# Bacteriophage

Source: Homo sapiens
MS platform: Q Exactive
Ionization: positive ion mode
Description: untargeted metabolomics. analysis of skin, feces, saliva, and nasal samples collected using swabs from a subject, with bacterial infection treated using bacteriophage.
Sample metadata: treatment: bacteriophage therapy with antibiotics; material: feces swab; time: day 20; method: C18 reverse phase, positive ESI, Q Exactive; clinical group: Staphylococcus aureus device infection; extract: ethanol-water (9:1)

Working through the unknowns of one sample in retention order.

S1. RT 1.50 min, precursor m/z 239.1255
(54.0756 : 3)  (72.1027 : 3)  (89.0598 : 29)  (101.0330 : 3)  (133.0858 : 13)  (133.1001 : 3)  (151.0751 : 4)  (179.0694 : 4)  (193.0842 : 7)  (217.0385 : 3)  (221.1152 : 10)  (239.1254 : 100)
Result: Fragment formulas: 133.0858 C6H13O3+, 89.0598 C4H9O2+. Tentative composition C11H20NaO4+.

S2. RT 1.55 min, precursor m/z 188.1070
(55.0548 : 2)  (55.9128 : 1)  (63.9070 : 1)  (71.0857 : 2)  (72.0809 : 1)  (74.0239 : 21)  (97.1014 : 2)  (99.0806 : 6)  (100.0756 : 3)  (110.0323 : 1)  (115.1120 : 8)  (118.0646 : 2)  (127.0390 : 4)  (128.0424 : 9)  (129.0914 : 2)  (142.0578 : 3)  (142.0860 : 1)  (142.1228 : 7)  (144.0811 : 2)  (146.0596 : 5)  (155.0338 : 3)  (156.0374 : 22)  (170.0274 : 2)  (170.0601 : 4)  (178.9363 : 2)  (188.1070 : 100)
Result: Tentative composition C12H14NO+. This spectrum alone may not be enough to confirm it.

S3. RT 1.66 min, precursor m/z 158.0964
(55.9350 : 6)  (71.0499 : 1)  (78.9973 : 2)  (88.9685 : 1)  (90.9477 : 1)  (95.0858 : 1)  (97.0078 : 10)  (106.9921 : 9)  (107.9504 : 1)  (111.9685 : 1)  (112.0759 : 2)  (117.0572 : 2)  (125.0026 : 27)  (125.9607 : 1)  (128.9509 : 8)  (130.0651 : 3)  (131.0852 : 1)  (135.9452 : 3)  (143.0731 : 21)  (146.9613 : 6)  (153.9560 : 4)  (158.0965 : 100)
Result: The ion is C11H12N+. May be an in-source fragment.

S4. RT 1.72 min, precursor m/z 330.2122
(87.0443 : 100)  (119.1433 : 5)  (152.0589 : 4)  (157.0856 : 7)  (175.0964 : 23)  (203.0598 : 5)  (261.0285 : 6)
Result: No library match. No formula scored well. Fragments with one fitting formula: 87.0443 C4H7O2+.

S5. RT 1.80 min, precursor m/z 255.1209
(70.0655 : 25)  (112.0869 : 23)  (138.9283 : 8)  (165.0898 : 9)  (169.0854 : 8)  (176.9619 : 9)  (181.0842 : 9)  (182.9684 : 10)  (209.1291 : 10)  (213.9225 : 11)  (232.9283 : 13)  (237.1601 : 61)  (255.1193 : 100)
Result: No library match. No formula scored well. Fragments with one fitting formula: 112.0869 C5H10N3+, 70.0655 C4H8N+.

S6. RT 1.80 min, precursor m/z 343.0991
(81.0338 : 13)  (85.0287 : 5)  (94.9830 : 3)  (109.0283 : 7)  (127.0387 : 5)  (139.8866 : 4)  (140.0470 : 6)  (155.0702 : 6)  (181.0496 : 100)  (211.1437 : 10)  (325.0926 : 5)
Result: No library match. Candidate ion formulas, none certain: C19H19O4S+ (score 0.21, explains 73%); C13H20NaO9+ (score 0.17, explains 73%). Fragments with one fitting formula: 155.0702 C8H11O3+, 109.0283 C6H5O2+, 85.0287 C4H5O2+, 81.0338 C5H5O+.

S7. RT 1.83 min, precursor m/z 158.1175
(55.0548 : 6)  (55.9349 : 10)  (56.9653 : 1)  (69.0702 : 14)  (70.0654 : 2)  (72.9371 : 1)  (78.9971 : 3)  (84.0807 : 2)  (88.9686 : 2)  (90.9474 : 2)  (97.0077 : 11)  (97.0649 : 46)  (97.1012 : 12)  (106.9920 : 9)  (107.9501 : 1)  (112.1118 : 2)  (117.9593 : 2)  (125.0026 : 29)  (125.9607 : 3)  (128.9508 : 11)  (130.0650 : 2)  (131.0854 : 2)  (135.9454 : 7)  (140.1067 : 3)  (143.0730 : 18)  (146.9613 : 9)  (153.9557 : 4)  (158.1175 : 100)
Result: The ion is C8H16NO2+. A better scan would help confirm this.

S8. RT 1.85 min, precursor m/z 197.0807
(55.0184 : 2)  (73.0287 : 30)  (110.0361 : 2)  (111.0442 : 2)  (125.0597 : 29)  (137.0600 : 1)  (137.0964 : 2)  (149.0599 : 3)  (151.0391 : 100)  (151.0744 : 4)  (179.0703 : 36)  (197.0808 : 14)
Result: Assigned ions: 179.0703 C10H11O3+, 151.0391 C8H7O3+, 73.0287 C3H5O2+. [M+H]+ of C10H12O4; best candidate, uncertain: beta-Hydroxypropiovanillone, COc1cc(C(=O)CCO)ccc1O.
Candidates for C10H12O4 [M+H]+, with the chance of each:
  beta-Hydroxypropiovanillone, COc1cc(C(=O)CCO)ccc1O, p=58%
  3-hydroxy-1-(3-hydroxy-4-methoxyphenyl)propan-1-one, COc1ccc(C(=O)CCO)cc1O, p=3%
  none of these, p=39%

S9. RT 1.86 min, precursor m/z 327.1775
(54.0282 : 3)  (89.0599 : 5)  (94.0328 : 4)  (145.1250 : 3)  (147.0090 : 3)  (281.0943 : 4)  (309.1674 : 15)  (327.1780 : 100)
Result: Tentative composition C15H28NaO6+. A better scan would help confirm this.

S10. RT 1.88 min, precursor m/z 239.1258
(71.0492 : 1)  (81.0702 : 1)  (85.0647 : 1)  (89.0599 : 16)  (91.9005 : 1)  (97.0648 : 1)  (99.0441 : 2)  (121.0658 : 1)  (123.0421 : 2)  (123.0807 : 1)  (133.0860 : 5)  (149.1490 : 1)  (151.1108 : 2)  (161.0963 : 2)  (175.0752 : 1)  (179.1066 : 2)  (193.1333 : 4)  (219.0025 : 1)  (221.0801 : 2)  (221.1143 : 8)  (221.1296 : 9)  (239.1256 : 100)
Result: Likely formula C11H20O4 ([M+Na]+, ion C11H20NaO4+). A better scan would help confirm this.

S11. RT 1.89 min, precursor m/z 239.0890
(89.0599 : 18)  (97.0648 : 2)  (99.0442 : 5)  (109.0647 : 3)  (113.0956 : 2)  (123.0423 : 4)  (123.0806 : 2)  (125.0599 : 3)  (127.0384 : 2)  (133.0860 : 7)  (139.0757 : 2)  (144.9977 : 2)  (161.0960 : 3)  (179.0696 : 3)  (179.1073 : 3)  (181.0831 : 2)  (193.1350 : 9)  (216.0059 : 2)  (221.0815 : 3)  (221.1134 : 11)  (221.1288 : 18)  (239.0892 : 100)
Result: Likely formula C10H16O5 ([M+Na]+, ion C10H16NaO5+). A better scan would help confirm this.

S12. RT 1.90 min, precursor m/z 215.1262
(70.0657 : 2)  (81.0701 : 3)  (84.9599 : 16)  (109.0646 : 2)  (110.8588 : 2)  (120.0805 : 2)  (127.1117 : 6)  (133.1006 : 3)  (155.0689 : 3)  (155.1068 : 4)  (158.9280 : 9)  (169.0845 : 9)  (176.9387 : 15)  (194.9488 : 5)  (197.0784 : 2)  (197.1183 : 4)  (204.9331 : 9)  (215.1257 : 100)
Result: Reads as inorganic or metal-containing ion.

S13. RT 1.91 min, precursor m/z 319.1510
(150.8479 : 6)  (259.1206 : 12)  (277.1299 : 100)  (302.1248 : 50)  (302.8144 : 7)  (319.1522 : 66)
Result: Fragments: 302.1248 C14H16N5O3+, 277.1299 C13H17N4O3+. Tentative composition C14H19N6O3+.
Candidates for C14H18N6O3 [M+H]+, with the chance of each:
  COc1cc(OC)c(C2=NC3N=C(N)NC(N)=C3N2)c(OC)c1, p=12%
  none of these, p=88%

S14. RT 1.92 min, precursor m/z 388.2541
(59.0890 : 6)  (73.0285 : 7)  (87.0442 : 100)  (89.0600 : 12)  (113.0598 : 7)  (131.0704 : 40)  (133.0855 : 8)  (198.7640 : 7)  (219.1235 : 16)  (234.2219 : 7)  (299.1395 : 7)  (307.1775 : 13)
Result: Fragments: 133.0855 C6H13O3+, 131.0704 C6H11O3+, 113.0598 C6H9O2+, 89.0600 C4H9O2+, 87.0442 C4H7O2+, 73.0285 C3H5O2+. [M+NH4]+ of C16H34O9; best candidate, uncertain: Octaethylene glycol, OCCOCCOCCOCCOCCOCCOCCOCCO.
Candidates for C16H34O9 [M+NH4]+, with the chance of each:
  Octaethylene glycol, OCCOCCOCCOCCOCCOCCOCCOCCO, p=64%
  none of these, p=36%

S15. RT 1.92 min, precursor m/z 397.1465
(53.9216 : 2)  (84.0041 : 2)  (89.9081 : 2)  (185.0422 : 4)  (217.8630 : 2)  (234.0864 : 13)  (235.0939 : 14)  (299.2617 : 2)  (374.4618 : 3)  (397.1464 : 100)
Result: Main product ions: 235.0939 C11H16NaO4+, 185.0422 C6H10NaO5+. [M+Na]+ of C17H26O9; a weak lead is Dihydrosyringin, COc1cc(CCCO)cc(OC)c1OC1OC(CO)C(O)C(O)C1O or something close to it. Class: Organooxygen compounds.
Candidates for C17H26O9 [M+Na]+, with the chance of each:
  Dihydrosyringin, COc1cc(CCCO)cc(OC)c1OC1OC(CO)C(O)C(O)C1O, p=51%
  none of these, p=49%

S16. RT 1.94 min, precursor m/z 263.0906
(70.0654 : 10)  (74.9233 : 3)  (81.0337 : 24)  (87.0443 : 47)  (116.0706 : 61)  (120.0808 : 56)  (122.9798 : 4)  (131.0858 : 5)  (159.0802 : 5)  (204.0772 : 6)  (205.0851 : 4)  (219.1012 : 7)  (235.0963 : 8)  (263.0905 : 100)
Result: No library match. No formula scored well. Precursor loses CO to 235.0963, CO2 to 219.1012. Fragments with one fitting formula: 131.0858 C10H11+, 120.0808 C8H10N+, 116.0706 C5H10NO2+, 87.0443 C4H7O2+, 81.0337 C5H5O+, 70.0654 C4H8N+.

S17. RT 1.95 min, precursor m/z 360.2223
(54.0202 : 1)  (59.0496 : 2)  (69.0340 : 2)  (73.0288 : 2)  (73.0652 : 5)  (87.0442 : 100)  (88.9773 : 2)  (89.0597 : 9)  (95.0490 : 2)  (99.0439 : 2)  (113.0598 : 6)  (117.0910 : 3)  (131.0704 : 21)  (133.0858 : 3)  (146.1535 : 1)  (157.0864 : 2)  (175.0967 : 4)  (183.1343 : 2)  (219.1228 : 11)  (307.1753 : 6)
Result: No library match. No formula scored well. Fragments with one fitting formula: 131.0704 C6H11O3+, 113.0598 C6H9O2+, 89.0597 C4H9O2+, 87.0442 C4H7O2+, 73.0652 C4H9O+.

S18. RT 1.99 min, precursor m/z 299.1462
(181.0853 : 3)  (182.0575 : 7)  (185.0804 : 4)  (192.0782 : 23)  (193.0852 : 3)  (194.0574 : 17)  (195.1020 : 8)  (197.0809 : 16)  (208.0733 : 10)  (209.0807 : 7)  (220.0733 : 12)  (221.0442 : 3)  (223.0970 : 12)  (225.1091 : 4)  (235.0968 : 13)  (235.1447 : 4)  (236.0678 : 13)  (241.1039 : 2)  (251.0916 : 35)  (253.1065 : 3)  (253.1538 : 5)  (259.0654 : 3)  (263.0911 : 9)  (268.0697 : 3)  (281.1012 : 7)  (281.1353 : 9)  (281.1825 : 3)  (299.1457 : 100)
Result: Tentative composition C13H24NaO6+. A better scan would help confirm this.

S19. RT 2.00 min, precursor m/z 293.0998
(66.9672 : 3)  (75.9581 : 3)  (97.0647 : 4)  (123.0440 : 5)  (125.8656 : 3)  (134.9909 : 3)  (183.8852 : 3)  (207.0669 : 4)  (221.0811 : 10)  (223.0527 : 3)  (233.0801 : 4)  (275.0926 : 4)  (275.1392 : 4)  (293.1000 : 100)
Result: Main product ions: 233.0801 C13H13O4+, 221.0811 C12H13O4+, 123.0440 C7H7O2+. Tentative composition C13H18NaO6+.
